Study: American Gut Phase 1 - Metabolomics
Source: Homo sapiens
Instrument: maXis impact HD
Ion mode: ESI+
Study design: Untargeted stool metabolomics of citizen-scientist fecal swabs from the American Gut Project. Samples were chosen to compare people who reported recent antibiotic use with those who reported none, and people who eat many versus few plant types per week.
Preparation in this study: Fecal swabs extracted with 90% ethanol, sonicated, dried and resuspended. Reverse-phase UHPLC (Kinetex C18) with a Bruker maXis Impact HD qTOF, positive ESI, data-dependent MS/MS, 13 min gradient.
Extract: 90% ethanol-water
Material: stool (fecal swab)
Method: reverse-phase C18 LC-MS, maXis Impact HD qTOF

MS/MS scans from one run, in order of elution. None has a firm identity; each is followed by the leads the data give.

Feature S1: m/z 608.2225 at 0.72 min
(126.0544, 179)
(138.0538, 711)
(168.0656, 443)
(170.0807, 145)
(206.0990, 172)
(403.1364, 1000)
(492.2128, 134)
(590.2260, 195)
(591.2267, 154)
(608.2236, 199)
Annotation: Low-mass fragments fit 170.0807 C8H12NO3+, 168.0656 C8H10NO3+, 126.0544 C6H8NO2+. No formula scored well. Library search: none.

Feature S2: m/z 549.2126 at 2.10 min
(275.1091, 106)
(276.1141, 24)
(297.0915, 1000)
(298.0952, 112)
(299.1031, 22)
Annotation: Tentative formulas, best first: C26H38NaO9S+ (100% of fragment height). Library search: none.

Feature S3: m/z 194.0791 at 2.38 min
(110.0616, 112)
(133.0853, 99)
(135.0454, 94)
(138.0648, 1000)
(139.0615, 112) "C7H9NO2+•"
(149.0215, 161) "C6H6NaO3+ (C2H7N lost)"
(151.0369, 108) "C6H8NaO3+ (C2H5N lost)"
(151.9496, 144)
(176.9709, 121)
(194.0788, 413) "precursor"
Annotation: Tentatively Levetiracetam acid, CCC(C(=O)O)N1CCCC1=O (C8H13NO3, [M+Na]+). Another ion of the same compound would help confirm this. (p = 0.57)

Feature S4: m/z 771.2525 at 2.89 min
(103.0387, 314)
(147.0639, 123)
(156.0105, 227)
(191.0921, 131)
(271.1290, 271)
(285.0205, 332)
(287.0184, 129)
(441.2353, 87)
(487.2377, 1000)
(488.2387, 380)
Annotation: Low-mass fragments fit 103.0387 C4H7O3+. No formula scored well. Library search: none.

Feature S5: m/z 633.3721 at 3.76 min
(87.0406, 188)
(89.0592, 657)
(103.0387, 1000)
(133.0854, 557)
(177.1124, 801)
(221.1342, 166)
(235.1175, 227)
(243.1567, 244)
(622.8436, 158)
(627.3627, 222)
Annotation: Low-mass fragments fit 133.0854 C6H13O3+, 103.0387 C4H7O3+, 89.0592 C4H9O2+. Commonly read as 133.0854 (polyethylene glycol unit), 89.0592 (polyethylene glycol unit), though other structures fit. No formula scored well. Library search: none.

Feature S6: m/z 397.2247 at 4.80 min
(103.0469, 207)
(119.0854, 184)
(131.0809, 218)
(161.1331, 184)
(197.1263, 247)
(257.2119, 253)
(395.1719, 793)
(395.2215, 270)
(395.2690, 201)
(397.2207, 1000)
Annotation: Low-mass fragments fit 131.0809 C5H11N2O2+, 119.0854 C9H11+. No formula scored well. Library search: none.

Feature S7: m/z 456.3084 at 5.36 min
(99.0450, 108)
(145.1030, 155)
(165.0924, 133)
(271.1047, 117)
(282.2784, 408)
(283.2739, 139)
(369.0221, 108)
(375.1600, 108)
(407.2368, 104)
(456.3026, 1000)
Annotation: No formula scored well. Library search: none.

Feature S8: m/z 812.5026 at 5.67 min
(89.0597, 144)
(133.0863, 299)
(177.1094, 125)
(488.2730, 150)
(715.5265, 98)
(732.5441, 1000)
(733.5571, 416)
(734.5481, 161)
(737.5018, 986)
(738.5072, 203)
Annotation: Tentative composition C38H76NaO16+. What was isolated is the M+1 isotope of that ion.

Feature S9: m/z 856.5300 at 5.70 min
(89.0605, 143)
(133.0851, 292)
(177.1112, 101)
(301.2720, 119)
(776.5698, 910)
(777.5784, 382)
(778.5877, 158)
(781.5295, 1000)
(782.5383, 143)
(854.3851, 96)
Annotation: Losses from the precursor: SO3 to 776.5698. No formula scored well. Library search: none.

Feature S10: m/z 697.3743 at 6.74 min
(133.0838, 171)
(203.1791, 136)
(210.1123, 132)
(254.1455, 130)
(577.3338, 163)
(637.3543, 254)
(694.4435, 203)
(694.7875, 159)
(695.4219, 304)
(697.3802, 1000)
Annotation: No formula scored well. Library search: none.

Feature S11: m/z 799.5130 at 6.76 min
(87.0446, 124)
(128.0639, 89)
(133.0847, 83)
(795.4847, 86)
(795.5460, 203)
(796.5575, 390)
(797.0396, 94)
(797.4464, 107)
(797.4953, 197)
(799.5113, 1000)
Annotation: No formula scored well. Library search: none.

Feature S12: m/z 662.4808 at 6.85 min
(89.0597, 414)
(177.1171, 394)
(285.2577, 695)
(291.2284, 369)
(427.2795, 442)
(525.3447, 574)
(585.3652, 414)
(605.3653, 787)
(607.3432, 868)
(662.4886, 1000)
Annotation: Low-mass fragments fit 89.0597 C4H9O2+. Commonly read as 89.0597 (polyethylene glycol unit), though other structures fit. No formula scored well. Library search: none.
